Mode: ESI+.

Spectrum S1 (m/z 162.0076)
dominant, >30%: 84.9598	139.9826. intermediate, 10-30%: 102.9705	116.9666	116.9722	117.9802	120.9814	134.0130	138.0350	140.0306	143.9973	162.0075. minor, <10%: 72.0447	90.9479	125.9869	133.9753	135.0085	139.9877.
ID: Reads as inorganic or metal-containing ion. RT = 11.9 min

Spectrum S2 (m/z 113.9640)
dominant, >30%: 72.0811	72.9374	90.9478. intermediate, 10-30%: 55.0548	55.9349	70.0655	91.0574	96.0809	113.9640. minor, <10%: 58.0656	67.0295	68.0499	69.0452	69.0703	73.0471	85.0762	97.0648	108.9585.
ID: Likely iron adduct ion: FeC2H4NO+. A better scan would help confirm this. RT = 11.8 min

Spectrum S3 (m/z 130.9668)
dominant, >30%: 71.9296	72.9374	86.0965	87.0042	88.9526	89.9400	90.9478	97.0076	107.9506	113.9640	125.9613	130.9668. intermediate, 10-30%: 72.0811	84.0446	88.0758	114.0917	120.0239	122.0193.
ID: Likely iron adduct ion: FeC2H5NO2+. RT = 11.8 min

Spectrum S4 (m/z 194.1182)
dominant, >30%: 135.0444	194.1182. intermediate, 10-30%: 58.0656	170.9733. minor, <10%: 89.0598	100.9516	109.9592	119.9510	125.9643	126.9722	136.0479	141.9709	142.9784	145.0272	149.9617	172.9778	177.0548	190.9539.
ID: Likely formula C11H15NO2 ([M+H]+, ion C11H16NO2+). A better scan would help confirm this. RT = 11.8 min.
Candidates for C11H15NO2 [M+H]+, with the chance of each: Butyl 4-aminobenzoate, CCCCOC(=O)c1ccc(N)cc1, p=15%; other, p=85%
Peak assignments: 58.0656 C3H8N+ (C8H8O2 lost); 135.0444 C8H7O2+ (C3H9N lost); 194.1182 precursor

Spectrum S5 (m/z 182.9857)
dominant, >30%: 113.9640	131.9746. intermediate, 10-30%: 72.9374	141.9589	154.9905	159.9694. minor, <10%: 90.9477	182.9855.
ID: Reads as inorganic or metal-containing ion. RT = 11.8 min

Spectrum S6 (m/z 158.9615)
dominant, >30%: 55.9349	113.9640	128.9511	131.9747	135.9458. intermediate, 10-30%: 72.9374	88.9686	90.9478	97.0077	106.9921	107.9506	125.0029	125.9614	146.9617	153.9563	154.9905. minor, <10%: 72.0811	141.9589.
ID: Reads as inorganic or metal-containing ion. RT = 11.8 min

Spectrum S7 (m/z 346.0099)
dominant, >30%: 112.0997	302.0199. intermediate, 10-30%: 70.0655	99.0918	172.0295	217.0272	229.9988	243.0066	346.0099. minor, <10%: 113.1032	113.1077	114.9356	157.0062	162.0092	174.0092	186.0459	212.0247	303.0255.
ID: Neutral losses: CO2 to 302.0199. Fragments with one fitting formula: 113.1077 C6H13N2+, 99.0918 C5H11N2+, 70.0655 C4H8N+. Often a marker: 70.0655 (proline immonium); isomers are possible. No formula scored well. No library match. RT = 11.8 min

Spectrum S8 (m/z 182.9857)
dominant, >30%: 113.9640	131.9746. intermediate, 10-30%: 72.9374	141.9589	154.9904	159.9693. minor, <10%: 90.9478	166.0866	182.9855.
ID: Reads as inorganic or metal-containing ion. RT = 12.0 min

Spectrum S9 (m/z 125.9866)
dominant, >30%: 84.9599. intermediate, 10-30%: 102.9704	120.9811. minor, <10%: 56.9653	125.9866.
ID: Likely calcium adduct ion: CaC3H4NO2+. RT = 11.7 min

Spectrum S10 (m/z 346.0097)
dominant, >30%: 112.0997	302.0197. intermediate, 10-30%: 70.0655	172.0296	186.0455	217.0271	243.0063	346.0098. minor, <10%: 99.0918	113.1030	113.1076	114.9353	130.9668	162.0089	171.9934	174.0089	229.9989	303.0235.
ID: Neutral losses: CO2 to 302.0197. Fragments with one fitting formula: 113.1076 C6H13N2+, 99.0918 C5H11N2+, 70.0655 C4H8N+. Often a marker: 70.0655 (proline immonium); isomers are possible. No formula scored well. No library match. RT = 12.0 min

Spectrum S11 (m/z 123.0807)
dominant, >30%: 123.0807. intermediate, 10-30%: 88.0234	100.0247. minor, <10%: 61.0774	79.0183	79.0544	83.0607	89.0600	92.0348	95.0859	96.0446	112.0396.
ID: Tentative composition C8H11O+. RT = 12.0 min

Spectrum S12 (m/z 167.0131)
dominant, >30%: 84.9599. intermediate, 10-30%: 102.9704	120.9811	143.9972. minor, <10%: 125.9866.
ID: Reads as inorganic or metal-containing ion. RT = 11.9 min

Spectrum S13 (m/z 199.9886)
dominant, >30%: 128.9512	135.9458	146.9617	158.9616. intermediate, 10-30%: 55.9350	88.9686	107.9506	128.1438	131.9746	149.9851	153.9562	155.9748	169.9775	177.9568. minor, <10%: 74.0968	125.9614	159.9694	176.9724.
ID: Reads as inorganic or metal-containing ion. RT = 11.7 min

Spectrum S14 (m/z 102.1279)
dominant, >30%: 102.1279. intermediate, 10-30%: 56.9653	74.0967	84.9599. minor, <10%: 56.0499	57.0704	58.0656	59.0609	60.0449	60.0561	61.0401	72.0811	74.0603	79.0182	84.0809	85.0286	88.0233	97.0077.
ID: Likely formula C6H15N ([M+H]+, ion C6H16N+). RT = 11.8 min

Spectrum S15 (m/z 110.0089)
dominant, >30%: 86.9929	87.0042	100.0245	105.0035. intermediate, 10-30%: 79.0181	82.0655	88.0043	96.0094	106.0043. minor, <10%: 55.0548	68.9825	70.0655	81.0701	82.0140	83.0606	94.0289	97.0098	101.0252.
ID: Likely magnesium adduct ion: MgC3H4NO2+. RT = 11.8 min

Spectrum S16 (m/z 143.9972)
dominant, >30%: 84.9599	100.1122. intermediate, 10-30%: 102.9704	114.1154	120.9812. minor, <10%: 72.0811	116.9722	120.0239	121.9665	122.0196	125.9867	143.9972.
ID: No formula scored well. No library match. RT = 11.8 min

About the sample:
Species: Rattus norvegicus
Instrument: Q Exactive
Sample: sex: female
Project: Nicotine Feeding Response Metabolomics
